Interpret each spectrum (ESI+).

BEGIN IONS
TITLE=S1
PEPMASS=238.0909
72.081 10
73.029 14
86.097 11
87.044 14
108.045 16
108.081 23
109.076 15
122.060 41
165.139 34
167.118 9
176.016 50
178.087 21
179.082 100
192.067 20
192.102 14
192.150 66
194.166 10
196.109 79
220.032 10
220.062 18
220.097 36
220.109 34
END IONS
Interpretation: Fragments with one fitting formula: 122.060 C7H8NO+, 108.081 C7H10N+, 108.045 C6H6NO+, 87.044 C4H7O2+, 86.097 C5H12N+, 73.029 C3H5O2+, 72.081 C4H10N+. Collision energy 30.

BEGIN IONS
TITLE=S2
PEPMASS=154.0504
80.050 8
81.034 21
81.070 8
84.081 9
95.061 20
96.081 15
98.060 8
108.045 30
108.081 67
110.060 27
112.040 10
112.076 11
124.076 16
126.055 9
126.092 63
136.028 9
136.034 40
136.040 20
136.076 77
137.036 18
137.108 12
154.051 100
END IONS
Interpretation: C7H8NO3+; most likely C7H7NO3 as [M+H]+. No structure assigned. Collision energy 40.

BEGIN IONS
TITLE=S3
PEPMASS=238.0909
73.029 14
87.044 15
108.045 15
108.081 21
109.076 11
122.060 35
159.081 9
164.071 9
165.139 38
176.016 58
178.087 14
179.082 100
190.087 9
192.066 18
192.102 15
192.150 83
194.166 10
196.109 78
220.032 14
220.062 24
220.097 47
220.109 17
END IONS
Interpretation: Fragments with one fitting formula: 159.081 C11H11O+, 122.060 C7H8NO+, 108.081 C7H10N+, 108.045 C6H6NO+, 87.044 C4H7O2+, 73.029 C3H5O2+. Collision energy 30.

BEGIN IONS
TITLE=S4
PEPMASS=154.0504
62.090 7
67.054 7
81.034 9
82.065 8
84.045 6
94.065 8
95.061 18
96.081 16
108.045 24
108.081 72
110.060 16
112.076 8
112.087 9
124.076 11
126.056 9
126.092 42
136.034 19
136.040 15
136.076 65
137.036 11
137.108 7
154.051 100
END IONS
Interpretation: C7H8NO3+; most likely C7H7NO3 as [M+H]+. No structure assigned. Collision energy 40.

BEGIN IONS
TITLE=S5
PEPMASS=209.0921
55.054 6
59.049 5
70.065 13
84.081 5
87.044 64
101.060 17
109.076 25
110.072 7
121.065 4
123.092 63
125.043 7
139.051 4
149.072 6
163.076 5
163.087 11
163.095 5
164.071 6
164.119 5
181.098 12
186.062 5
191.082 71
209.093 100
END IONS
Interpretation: C10H13N2O3+; most likely C10H12N2O3 as [M+H]+. No structure assigned. Estimated probability 0.82. Collision energy 30.
Peak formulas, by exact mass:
55.054 C4H7+
59.049 C3H7O+
70.065 C4H8N+
84.081 C5H10N+
87.044 C4H7O2+
101.060 C5H9O2+
109.076 C6H9N2+
121.065 C8H9O+ loss of C2H4N2O2
123.092 C7H11N2+ loss of C3H2O3
139.051 C6H7N2O2+ loss of C4H6O
149.072 C8H9N2O+ loss of C2H4O2
163.087 C9H11N2O+ loss of CH2O2
164.071 C9H10NO2+ loss of CH3NO
181.098 C9H13N2O2+ loss of CO
191.082 C10H11N2O2+ loss of H2O
209.093 precursor

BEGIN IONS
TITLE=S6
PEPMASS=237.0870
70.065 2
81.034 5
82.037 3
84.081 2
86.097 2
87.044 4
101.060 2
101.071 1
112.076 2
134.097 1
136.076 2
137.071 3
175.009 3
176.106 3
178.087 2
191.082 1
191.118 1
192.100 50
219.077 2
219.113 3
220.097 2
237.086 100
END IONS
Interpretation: Fragments with one fitting formula: 137.071 C7H9N2O+, 87.044 C4H7O2+, 81.034 C5H5O+. Collision energy 30.

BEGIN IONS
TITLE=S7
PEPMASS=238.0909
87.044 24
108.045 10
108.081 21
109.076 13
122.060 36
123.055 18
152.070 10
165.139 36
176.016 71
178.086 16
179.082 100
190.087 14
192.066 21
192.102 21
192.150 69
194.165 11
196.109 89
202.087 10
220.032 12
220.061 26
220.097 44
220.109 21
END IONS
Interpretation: Neutral losses: CH4S to 190.087. Fragments with one fitting formula: 122.060 C7H8NO+, 108.045 C6H6NO+, 87.044 C4H7O2+. Collision energy 30.

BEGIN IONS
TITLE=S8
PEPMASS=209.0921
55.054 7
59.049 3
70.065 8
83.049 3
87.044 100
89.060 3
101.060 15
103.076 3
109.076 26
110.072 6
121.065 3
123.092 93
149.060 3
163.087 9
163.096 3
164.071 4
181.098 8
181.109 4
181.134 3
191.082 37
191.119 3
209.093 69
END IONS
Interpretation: C10H13N2O3+; most likely C10H12N2O3 as [M+H]+. No structure assigned. Estimated probability 0.73. Collision energy 30.
Peak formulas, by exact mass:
55.054 C4H7+
70.065 C4H8N+
87.044 C4H7O2+
101.060 C5H9O2+
109.076 C6H9N2+
123.092 C7H11N2+ loss of C3H2O3
163.087 C9H11N2O+ loss of CH2O2
164.071 C9H10NO2+ loss of CH3NO
181.098 C9H13N2O2+ loss of CO
191.082 C10H11N2O2+ loss of H2O
209.093 precursor

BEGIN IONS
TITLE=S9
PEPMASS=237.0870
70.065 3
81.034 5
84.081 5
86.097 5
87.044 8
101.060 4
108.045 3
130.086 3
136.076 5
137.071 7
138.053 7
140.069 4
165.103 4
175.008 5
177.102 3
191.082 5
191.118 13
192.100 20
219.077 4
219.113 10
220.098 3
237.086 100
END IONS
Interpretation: Neutral losses: H2O to 219.077, CH2O2 to 191.082, C5H7NO3 to 108.045. Fragments with one fitting formula: 137.071 C7H9N2O+, 136.076 C8H10NO+, 108.045 C6H6NO+, 101.060 C5H9O2+, 87.044 C4H7O2+, 84.081 C5H10N+, 81.034 C5H5O+, 70.065 C4H8N+. Commonly read as 136.076 (tyrosine immonium), 84.081 (lysine or pipecolate immonium), 70.065 (proline immonium), though other structures fit. Collision energy 30.

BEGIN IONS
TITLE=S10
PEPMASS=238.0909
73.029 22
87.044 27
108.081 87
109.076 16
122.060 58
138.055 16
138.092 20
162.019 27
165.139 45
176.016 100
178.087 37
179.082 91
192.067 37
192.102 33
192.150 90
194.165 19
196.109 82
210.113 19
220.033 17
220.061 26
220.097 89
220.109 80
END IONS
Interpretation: Fragments with one fitting formula: 138.055 C7H8NO2+, 122.060 C7H8NO+, 108.081 C7H10N+, 87.044 C4H7O2+, 73.029 C3H5O2+. Collision energy 30.

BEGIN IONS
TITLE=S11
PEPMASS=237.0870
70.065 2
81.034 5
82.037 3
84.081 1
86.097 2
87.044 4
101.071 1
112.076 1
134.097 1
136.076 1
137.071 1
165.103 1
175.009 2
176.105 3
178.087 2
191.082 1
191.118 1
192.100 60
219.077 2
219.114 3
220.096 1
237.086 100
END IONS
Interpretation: Fragments with one fitting formula: 87.044 C4H7O2+, 81.034 C5H5O+. Collision energy 30.

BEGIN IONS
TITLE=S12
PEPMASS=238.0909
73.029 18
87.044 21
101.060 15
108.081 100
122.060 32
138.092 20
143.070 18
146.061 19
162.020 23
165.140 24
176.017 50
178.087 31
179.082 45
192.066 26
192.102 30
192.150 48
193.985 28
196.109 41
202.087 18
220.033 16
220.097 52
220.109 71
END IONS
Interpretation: Fragments with one fitting formula: 146.061 C9H8NO+, 122.060 C7H8NO+, 108.081 C7H10N+, 101.060 C5H9O2+, 87.044 C4H7O2+, 73.029 C3H5O2+. Collision energy 30.

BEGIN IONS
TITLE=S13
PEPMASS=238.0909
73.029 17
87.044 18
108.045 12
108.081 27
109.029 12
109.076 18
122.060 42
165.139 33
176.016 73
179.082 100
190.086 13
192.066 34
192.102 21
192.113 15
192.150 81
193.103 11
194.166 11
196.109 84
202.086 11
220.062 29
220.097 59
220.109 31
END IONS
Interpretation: Fragments with one fitting formula: 122.060 C7H8NO+, 109.029 C6H5O2+, 108.081 C7H10N+, 108.045 C6H6NO+, 87.044 C4H7O2+, 73.029 C3H5O2+. Collision energy 30.

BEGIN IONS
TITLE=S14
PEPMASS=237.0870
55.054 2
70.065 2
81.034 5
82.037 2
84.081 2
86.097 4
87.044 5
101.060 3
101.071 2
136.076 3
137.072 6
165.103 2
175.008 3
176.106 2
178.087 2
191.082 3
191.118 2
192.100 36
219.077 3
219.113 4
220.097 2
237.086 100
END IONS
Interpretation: Fragments with one fitting formula: 165.103 C9H13N2O+, 137.072 C7H9N2O+, 136.076 C8H10NO+, 101.071 C4H9N2O+, 101.060 C5H9O2+, 87.044 C4H7O2+, 84.081 C5H10N+, 81.034 C5H5O+, 70.065 C4H8N+. Collision energy 30.

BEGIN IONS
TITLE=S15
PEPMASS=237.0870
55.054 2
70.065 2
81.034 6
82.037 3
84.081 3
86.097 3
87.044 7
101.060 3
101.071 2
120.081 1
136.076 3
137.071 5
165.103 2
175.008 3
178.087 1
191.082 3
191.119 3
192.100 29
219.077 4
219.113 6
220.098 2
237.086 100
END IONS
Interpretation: Neutral losses: H2O to 219.077, CH2O2 to 191.082. Fragments with one fitting formula: 165.103 C9H13N2O+, 137.071 C7H9N2O+, 136.076 C8H10NO+, 120.081 C8H10N+, 101.071 C4H9N2O+, 101.060 C5H9O2+, 87.044 C4H7O2+, 84.081 C5H10N+, 81.034 C5H5O+, 70.065 C4H8N+, 55.054 C4H7+. Collision energy 30.

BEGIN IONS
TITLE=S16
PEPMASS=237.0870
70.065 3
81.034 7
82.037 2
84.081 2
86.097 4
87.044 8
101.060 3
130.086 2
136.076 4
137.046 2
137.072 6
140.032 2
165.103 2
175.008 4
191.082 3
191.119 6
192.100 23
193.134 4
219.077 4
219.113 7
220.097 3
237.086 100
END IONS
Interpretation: Neutral losses: H2O to 219.077, CH2O2 to 191.082. Fragments with one fitting formula: 165.103 C9H13N2O+, 137.072 C7H9N2O+, 136.076 C8H10NO+, 101.060 C5H9O2+, 87.044 C4H7O2+, 84.081 C5H10N+, 81.034 C5H5O+, 70.065 C4H8N+. Commonly read as 136.076 (tyrosine immonium), though other structures fit. Collision energy 30.

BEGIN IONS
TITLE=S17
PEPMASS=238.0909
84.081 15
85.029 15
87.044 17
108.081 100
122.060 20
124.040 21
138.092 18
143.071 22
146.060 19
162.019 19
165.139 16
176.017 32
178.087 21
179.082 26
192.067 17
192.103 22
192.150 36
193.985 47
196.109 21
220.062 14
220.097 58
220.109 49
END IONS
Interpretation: Fragments with one fitting formula: 146.060 C9H8NO+, 138.092 C8H12NO+, 124.040 C6H6NO2+, 122.060 C7H8NO+, 108.081 C7H10N+, 87.044 C4H7O2+, 85.029 C4H5O2+, 84.081 C5H10N+. Commonly read as 84.081 (lysine or pipecolate immonium), though other structures fit. Collision energy 30.

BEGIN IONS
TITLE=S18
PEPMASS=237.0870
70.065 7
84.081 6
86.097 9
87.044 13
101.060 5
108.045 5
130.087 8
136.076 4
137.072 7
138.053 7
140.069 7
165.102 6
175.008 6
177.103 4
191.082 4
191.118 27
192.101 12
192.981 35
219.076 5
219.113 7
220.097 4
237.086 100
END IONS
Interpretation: Neutral losses: H2O to 219.076, CH2O2 to 191.082, C5H7NO3 to 108.045. Fragments with one fitting formula: 137.072 C7H9N2O+, 136.076 C8H10NO+, 130.087 C6H12NO2+, 108.045 C6H6NO+, 87.044 C4H7O2+, 84.081 C5H10N+, 70.065 C4H8N+. Commonly read as 84.081 (lysine or pipecolate immonium), 70.065 (proline immonium), though other structures fit. Collision energy 30.

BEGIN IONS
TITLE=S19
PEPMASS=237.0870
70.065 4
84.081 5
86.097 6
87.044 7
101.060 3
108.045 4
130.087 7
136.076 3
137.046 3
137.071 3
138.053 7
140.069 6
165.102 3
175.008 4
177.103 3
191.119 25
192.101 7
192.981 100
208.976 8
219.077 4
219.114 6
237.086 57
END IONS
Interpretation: Fragments with one fitting formula: 130.087 C6H12NO2+, 87.044 C4H7O2+. Collision energy 30.

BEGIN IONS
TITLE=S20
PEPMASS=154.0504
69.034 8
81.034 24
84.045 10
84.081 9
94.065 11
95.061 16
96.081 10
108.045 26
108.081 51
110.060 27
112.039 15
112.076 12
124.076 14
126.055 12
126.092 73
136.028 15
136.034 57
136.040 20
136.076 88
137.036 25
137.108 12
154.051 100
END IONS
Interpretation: C7H8NO3+; most likely C7H7NO3 as [M+H]+. No structure assigned. Collision energy 40.

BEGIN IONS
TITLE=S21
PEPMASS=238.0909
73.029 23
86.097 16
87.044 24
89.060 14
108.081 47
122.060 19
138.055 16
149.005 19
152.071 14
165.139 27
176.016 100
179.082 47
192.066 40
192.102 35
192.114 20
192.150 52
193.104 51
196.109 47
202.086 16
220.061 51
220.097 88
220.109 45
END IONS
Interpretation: Fragments with one fitting formula: 108.081 C7H10N+, 89.060 C4H9O2+, 87.044 C4H7O2+, 86.097 C5H12N+, 73.029 C3H5O2+. Commonly read as 86.097 (leucine or isoleucine immonium), though other structures fit. Collision energy 30.

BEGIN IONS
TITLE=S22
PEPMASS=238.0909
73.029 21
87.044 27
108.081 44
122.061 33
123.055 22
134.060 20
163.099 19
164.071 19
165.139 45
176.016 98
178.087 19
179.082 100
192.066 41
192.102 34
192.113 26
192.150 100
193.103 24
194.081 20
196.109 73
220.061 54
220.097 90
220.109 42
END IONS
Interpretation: Fragments with one fitting formula: 122.061 C7H8NO+, 108.081 C7H10N+, 87.044 C4H7O2+, 73.029 C3H5O2+. Collision energy 30.

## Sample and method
MS platform: Thermo Orbitrap Exploris 480
Extract: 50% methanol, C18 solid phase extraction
Clinical group: healthy control
Material: feces
Sample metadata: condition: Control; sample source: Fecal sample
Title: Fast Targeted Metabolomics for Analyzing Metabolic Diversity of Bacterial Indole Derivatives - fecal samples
